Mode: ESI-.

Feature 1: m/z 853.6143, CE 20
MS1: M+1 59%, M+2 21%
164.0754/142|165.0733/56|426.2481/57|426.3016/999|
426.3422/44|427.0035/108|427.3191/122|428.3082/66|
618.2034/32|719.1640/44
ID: Ion formula probably C54H81N2O6-. Class: Carboxylic acids and derivatives. This ion alone may not settle the call. (p = 0.83). Elutes at 153 s.
Peak assignments: 426.3422 = C28H44NO2-; 426.3016 = C27H40NO3-; 426.2481 = C29H32NO2-

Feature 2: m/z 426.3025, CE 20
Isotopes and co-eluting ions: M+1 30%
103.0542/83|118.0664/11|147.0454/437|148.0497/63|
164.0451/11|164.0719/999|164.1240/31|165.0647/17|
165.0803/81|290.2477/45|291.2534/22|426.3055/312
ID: A weak lead: FA 18:2 amide of phenylalanine, C27H41NO3, [M-H]-. (p = 0.56). Elutes at 153 s.
Peak assignments: 426.3055 = C27H40NO3- precursor; 290.2477 = C19H32NO-; 164.0719 = C9H10NO2-; 147.0454 = C9H7O2-; 103.0542 = C8H7-

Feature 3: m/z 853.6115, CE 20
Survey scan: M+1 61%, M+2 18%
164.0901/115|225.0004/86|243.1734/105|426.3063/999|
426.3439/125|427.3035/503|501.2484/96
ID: A weak lead: FA 18:2 amide of phenylalanine, C27H41NO3, [2M-H]-. This ion alone may not settle the call. (p = 0.52). Elutes at 154 s.

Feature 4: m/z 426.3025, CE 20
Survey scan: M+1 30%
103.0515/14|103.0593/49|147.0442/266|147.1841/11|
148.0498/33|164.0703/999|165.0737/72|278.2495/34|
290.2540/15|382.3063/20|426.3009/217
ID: A weak lead: FA 18:2 amide of phenylalanine, C27H41NO3, [M-H]-. (p = 0.56). Elutes at 154 s.
Peak assignments: 426.3009 = C27H40NO3- precursor; 164.0703 = C9H10NO2-; 147.0442 = C9H7O2-

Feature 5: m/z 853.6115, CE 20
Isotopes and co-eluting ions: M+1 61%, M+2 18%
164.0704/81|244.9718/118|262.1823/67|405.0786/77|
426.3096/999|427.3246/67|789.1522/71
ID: A weak lead: FA 18:2 amide of phenylalanine, C27H41NO3, [2M-H]-. This ion alone may not settle the call. (p = 0.52). Elutes at 154 s.
Peak assignments: 427.3246 = C28H43O3-; 262.1823 = C16H24NO2-; 164.0704 = C9H10NO2-

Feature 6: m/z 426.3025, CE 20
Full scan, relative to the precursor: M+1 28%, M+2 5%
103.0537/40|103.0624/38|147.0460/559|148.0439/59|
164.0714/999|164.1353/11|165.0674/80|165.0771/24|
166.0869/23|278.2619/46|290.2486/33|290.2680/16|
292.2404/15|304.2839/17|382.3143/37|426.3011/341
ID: A weak lead: FA 18:2 amide of phenylalanine, C27H41NO3, [M-H]-. (p = 0.55). Elutes at 154 s.
Peak assignments: 426.3011 = C27H40NO3- precursor; 164.0714 = C9H10NO2-; 147.0460 = C9H7O2-

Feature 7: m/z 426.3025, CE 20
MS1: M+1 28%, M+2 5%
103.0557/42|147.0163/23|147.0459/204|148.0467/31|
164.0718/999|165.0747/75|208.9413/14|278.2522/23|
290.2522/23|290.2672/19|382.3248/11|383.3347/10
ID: A weak lead: FA 18:2 amide of phenylalanine, C27H41NO3, [M-H]-. (p = 0.56). Elutes at 154 s.
Peak assignments: 164.0718 = C9H10NO2-; 147.0459 = C9H7O2-; 103.0557 = C8H7-

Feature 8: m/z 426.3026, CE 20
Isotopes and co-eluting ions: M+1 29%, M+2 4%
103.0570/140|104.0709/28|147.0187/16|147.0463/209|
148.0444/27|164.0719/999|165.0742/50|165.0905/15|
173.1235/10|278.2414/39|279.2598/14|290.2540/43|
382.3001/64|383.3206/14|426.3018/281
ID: A weak lead: FA 18:2 amide of phenylalanine, C27H41NO3, [M-H]-. (p = 0.55). Elutes at 155 s.
Peak assignments: 426.3018 = C27H40NO3- precursor; 164.0719 = C9H10NO2-; 147.0463 = C9H7O2-; 103.0570 = C8H7-

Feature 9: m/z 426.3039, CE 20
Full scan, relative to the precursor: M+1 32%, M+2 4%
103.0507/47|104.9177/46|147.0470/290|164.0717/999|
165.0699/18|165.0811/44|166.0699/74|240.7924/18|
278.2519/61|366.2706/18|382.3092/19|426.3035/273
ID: A weak lead: FA 18:2 amide of phenylalanine, C27H41NO3, [M-H]-. (p = 0.55). Elutes at 155 s.
Peak assignments: 426.3035 = C27H40NO3- precursor; 278.2519 = C18H32NO-; 164.0717 = C9H10NO2-; 147.0470 = C9H7O2-

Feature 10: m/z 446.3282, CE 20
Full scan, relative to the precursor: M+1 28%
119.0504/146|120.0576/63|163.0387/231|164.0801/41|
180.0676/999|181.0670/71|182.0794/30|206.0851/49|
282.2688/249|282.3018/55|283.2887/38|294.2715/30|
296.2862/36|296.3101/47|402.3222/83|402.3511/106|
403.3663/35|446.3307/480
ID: [M-H]- of C27H45NO4; probably N-Stearoyl tyrosine, CCCCCCCCCCCCCCCCCC(=O)NC(Cc1ccc(O)cc1)C(=O)O or a near isomer. Class: Carboxylic acids and derivatives. A better scan would help confirm this. (p = 0.75). Elutes at 159 s.
Peak assignments: 446.3307 = C27H44NO4- precursor; 181.0670 = C13H9O-; 180.0676 = C9H10NO3-; 163.0387 = C9H7O3-; 119.0504 = C8H7O-
Chance of each structure for C27H45NO4 [M-H]-: N-Stearoyl tyrosine, CCCCCCCCCCCCCCCCCC(=O)NC(Cc1ccc(O)cc1)C(=O)O 75%; something else 25%

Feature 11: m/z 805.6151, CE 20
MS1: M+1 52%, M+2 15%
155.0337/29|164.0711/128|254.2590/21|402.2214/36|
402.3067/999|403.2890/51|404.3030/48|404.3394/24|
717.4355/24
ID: [2M-H]- of C25H41NO3; probably Phe-C16:0, CCCCCCCCCCCCCCCC(=O)NC(Cc1ccccc1)C(=O)O or a near isomer. Class: Carboxylic acids and derivatives. This ion alone may not settle the call. (p = 0.89). Elutes at 163 s.
Peak assignments: 404.3030 = C21H42NO6-; 164.0711 = C9H10NO2-

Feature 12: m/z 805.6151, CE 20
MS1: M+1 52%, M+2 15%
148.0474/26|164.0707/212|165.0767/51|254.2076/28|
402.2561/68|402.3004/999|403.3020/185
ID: [2M-H]- of C25H41NO3; probably Phe-C16:0, CCCCCCCCCCCCCCCC(=O)NC(Cc1ccccc1)C(=O)O or a near isomer. Class: Carboxylic acids and derivatives. This ion alone may not settle the call. (p = 0.88). Elutes at 163 s.
Peak assignments: 402.3004 = C25H40NO3-; 164.0707 = C9H10NO2-

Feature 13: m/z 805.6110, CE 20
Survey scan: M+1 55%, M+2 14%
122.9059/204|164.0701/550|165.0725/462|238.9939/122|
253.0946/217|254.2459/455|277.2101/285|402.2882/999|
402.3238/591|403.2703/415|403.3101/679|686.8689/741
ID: [2M-H]- of C25H41NO3; probably Phe-C16:0, CCCCCCCCCCCCCCCC(=O)NC(Cc1ccccc1)C(=O)O or a near isomer. Class: Carboxylic acids and derivatives. This ion alone may not settle the call. (p = 0.89). Elutes at 164 s.
Peak assignments: 402.3238 = C22H44NO5-; 402.2882 = C21H40NO6-; 165.0725 = C13H9-; 164.0701 = C9H10NO2-

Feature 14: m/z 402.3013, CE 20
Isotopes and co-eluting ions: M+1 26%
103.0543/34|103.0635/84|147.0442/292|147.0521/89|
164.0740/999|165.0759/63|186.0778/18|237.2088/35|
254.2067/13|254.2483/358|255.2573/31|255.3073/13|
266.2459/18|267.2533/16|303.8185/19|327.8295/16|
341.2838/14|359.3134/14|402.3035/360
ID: Ion formula probably C25H40NO3-. A better scan would help confirm this. Elutes at 166 s.

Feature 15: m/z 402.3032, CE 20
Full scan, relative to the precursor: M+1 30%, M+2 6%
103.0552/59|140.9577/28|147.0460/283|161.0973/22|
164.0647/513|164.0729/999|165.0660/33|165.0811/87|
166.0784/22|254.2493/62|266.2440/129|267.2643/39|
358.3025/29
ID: [M-H]- of C25H41NO3; probably Phe-C16:0, CCCCCCCCCCCCCCCC(=O)NC(Cc1ccccc1)C(=O)O or a near isomer. Class: Carboxylic acids and derivatives. (p = 0.90). Elutes at 166 s.
Peak assignments: 254.2493 = C16H32NO-; 164.0729 = C9H10NO2-; 147.0460 = C9H7O2-; 103.0552 = C8H7-
Chance of each structure for C25H41NO3 [M-H]-: Phe-C16:0, CCCCCCCCCCCCCCCC(=O)NC(Cc1ccccc1)C(=O)O 90%; something else 10%

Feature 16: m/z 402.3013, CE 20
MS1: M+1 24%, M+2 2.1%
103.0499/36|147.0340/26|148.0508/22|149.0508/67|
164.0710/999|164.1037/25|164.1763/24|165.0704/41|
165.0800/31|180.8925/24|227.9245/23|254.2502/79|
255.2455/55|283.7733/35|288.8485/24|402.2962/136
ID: [M-H]- of C25H41NO3; probably Phe-C16:0, CCCCCCCCCCCCCCCC(=O)NC(Cc1ccccc1)C(=O)O or a near isomer. Class: Carboxylic acids and derivatives. A better scan would help confirm this. (p = 0.73). Elutes at 166 s.
Peak assignments: 254.2502 = C16H32NO-; 165.0704 = C13H9-; 164.0710 = C9H10NO2-
Chance of each structure for C25H41NO3 [M-H]-: Phe-C16:0, CCCCCCCCCCCCCCCC(=O)NC(Cc1ccccc1)C(=O)O 36%; something else 64%

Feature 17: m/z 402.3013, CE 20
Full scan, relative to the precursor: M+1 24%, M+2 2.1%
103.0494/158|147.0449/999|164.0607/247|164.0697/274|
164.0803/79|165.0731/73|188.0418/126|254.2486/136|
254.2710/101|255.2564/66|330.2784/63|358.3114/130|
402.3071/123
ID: [M-H]- of C25H41NO3; probably Phe-C16:0, CCCCCCCCCCCCCCCC(=O)NC(Cc1ccccc1)C(=O)O or a near isomer. Class: Carboxylic acids and derivatives. (p = 0.78). Elutes at 167 s.
Peak assignments: 358.3114 = C24H40NO-; 330.2784 = C22H36NO-; 254.2486 = C16H32NO-; 147.0449 = C9H7O2-
Chance of each structure for C25H41NO3 [M-H]-: Phe-C16:0, CCCCCCCCCCCCCCCC(=O)NC(Cc1ccccc1)C(=O)O 44%; something else 56%

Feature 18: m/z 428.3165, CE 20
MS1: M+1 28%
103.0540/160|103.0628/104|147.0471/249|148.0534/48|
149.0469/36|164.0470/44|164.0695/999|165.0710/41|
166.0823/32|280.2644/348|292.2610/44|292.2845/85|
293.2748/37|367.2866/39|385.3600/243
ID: The ion is C27H42NO3-. Elutes at 168 s.

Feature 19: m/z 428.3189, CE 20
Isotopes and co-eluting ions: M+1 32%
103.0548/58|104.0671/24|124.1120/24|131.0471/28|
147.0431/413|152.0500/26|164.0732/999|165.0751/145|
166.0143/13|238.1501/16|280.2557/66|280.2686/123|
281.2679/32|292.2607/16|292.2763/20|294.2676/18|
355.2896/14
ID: C27H42NO3-; most likely C27H43NO3 as [M-H]-. No structure assigned. A better scan would help confirm this. (p = 0.71). Elutes at 169 s.
Peak assignments: 164.0732 = C9H10NO2-; 103.0548 = C8H7-

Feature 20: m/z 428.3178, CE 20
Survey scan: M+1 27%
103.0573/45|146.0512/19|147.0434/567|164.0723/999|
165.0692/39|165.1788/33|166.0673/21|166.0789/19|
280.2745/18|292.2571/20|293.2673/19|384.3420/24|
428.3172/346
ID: C27H42NO3-; most likely C27H43NO3 as [M-H]-. No structure assigned. A better scan would help confirm this. (p = 0.71). Elutes at 169 s.
Peak assignments: 428.3172 = C27H42NO3- precursor; 164.0723 = C9H10NO2-; 103.0573 = C8H7-

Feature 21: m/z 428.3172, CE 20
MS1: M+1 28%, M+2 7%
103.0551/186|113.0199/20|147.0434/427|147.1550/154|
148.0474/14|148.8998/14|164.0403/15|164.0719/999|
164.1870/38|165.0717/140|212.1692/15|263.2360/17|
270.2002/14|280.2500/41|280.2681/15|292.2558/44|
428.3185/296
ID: C27H42NO3-; most likely C27H43NO3 as [M-H]-. No structure assigned. A better scan would help confirm this. (p = 0.71). Elutes at 170 s.
Peak assignments: 428.3185 = C27H42NO3- precursor; 165.0717 = C13H9-; 164.0719 = C9H10NO2-; 103.0551 = C8H7-

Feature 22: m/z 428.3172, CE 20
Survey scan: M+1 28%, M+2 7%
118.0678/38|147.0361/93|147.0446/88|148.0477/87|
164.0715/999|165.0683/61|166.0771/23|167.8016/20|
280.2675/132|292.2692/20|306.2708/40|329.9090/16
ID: A weak lead: FA 18:1 amide of phenylalanine, C27H43NO3, [M-H]-. (p = 0.61). Elutes at 170 s.
Peak assignments: 280.2675 = C18H34NO-; 164.0715 = C9H10NO2-; 147.0446 = C9H7O2-

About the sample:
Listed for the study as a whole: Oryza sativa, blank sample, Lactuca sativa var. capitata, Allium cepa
Mass spectrometer: Waters Xevo G2 Q-Tof
Run details: growth med: soil (promix and vermiculite); organism: Lagenaria siceraria; tissue: leaf, stem
Study: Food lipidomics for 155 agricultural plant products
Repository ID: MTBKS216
